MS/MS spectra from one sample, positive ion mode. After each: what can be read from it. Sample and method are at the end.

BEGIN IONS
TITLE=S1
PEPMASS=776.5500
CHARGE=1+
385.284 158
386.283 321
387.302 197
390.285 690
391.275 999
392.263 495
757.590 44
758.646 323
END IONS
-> Best ion formula, uncertain: C45H77NO7P+. The selected precursor is its M+2 isotope peak. Observed at 53.7 min.

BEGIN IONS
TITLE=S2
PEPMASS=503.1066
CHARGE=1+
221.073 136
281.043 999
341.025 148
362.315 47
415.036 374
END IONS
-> Likely siloxane background ion. This scan alone may not settle the call. (p = 0.93). Observed at 53.7 min.

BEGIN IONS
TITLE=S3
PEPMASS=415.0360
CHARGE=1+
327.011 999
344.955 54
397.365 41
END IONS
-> Likely inorganic or metal-containing ion. This scan alone may not settle the call. (p = 0.78). Observed at 53.7 min.

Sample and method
Species: Mus musculus
Instrument: LTQ Orbitrap Velos
Study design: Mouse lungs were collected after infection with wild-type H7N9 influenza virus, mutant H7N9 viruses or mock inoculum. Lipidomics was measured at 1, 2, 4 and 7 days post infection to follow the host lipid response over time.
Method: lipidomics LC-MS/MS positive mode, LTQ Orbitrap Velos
Material: lung
Time: 2 days
Project: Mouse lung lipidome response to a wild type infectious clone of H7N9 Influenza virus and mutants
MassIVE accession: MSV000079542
